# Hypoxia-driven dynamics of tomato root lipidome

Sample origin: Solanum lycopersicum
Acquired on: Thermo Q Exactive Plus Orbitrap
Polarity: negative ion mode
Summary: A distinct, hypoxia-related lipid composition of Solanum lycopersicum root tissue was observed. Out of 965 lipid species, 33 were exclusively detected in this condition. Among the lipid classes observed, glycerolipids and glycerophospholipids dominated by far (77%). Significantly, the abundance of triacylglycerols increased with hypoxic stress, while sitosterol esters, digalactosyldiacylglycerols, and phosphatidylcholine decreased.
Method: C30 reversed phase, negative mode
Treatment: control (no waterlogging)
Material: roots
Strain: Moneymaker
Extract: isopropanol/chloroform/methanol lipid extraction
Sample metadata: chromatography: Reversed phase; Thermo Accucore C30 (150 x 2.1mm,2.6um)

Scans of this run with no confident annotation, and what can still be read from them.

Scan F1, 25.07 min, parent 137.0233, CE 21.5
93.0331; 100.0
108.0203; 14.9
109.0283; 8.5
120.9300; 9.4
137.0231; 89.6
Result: Likely inorganic or metal-containing ion. A better scan would help confirm this. The spectrum may be mixed.

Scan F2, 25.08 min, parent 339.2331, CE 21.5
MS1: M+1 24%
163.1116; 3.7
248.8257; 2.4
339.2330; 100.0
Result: [M-H]- of C23H32O2, probably 2,2`-Methylenebis(6-tert-butyl-p-cresol), Cc1cc(Cc2cc(C)cc(C(C)(C)C)c2O)c(O)c(C(C)(C)C)c1.

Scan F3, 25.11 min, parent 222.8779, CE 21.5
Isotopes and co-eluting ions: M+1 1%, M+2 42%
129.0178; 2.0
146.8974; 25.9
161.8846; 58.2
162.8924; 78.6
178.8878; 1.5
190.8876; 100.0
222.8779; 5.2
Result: Likely inorganic or metal-containing ion.

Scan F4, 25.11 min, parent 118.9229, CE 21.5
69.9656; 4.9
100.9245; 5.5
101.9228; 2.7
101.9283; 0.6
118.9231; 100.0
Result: Likely inorganic or metal-containing ion.

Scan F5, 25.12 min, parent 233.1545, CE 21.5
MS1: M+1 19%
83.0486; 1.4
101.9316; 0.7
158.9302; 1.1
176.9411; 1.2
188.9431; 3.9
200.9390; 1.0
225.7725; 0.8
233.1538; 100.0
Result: Likely inorganic or metal-containing ion. A better scan would help confirm this.

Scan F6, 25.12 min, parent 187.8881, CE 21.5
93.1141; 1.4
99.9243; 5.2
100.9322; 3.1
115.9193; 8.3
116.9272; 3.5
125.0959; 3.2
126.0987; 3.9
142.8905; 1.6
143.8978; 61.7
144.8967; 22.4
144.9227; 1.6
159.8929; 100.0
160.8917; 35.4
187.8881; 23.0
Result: Likely inorganic or metal-containing ion.

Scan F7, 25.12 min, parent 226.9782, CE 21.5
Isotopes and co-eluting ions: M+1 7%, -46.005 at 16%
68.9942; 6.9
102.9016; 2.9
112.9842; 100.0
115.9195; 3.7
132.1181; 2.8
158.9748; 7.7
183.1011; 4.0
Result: Likely inorganic or metal-containing ion. A better scan would help confirm this.

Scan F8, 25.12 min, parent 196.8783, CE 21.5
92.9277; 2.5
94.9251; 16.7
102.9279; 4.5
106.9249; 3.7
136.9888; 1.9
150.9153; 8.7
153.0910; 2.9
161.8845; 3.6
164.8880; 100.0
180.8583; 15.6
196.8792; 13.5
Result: Likely inorganic or metal-containing ion.

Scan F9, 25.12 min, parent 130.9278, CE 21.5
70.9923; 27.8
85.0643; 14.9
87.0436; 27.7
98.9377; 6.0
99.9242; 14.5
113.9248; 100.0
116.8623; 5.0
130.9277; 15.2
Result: Likely inorganic or metal-containing ion. The spectrum may be mixed.

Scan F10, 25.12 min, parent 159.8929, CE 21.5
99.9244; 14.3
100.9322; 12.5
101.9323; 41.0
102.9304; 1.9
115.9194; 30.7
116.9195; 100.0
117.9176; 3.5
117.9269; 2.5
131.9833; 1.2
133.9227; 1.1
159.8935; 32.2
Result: Likely inorganic or metal-containing ion. The spectrum may be mixed.

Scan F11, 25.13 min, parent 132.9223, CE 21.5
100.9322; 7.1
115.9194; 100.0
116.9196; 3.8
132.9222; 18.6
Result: Likely inorganic or metal-containing ion. A better scan would help confirm this.

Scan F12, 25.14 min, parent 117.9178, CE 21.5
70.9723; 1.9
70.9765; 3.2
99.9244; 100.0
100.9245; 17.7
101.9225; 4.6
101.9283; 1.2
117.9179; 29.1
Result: Likely inorganic or metal-containing ion. A better scan would help confirm this. The spectrum may be mixed.

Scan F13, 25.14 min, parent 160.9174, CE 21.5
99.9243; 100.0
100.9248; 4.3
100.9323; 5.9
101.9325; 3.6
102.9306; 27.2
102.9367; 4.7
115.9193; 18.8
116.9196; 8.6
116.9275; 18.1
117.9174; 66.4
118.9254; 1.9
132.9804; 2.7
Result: Likely inorganic or metal-containing ion. The spectrum may be mixed.

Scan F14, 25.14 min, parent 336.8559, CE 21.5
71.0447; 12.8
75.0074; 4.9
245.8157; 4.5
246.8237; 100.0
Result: Likely inorganic or metal-containing ion.

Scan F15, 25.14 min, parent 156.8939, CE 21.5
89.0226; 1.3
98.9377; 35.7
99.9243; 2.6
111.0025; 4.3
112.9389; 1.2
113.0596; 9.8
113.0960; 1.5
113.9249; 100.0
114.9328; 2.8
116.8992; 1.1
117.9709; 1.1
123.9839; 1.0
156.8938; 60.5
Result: Likely inorganic or metal-containing ion. The spectrum may be mixed.

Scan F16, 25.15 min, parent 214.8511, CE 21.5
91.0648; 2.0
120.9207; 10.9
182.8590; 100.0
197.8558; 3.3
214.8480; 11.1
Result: Likely inorganic or metal-containing ion. A better scan would help confirm this. The spectrum may be mixed.

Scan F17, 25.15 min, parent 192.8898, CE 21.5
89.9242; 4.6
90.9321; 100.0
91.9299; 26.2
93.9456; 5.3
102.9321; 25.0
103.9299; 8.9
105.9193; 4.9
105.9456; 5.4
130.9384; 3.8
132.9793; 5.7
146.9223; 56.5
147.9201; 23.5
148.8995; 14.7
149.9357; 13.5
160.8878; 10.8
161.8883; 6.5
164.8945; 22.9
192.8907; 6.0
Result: Likely inorganic or metal-containing ion. The spectrum may be mixed.

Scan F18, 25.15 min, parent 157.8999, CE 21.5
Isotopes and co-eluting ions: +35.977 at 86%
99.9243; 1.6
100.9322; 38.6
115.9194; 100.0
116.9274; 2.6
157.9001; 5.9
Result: Likely inorganic or metal-containing ion.

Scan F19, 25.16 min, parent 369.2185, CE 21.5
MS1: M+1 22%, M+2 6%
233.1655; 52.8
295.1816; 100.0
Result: Best ion formula, uncertain: C22H29N2O3-.
Peak assignments: 295.1816 C19H23N2O-; 233.1655 C14H21N2O-

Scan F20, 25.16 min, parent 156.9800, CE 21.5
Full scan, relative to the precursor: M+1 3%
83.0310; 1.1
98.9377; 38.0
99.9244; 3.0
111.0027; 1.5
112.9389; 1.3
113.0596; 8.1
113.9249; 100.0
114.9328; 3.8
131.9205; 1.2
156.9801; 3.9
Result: Likely inorganic or metal-containing ion.

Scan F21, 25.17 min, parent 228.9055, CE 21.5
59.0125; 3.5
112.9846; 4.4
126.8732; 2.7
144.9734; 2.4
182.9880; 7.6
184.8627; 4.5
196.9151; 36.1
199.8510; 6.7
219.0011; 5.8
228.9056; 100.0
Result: Likely inorganic or metal-containing ion.

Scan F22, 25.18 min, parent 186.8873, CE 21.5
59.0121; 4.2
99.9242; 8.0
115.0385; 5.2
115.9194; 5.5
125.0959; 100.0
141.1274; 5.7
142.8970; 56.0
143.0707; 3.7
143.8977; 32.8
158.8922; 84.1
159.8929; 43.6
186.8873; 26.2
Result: Likely inorganic or metal-containing ion. The spectrum may be mixed.

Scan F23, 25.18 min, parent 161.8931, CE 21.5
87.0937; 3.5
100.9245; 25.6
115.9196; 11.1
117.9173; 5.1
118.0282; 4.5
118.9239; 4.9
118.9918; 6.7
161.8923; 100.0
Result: Likely inorganic or metal-containing ion. The spectrum may be mixed.

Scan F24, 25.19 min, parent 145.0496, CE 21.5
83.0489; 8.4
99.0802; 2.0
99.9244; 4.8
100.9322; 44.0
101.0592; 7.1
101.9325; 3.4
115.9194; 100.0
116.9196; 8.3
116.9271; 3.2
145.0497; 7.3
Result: Likely inorganic or metal-containing ion. The spectrum may be mixed.

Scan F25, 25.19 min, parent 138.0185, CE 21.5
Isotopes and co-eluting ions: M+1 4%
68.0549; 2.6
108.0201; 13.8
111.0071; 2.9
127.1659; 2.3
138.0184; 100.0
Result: Likely inorganic or metal-containing ion. A better scan would help confirm this.
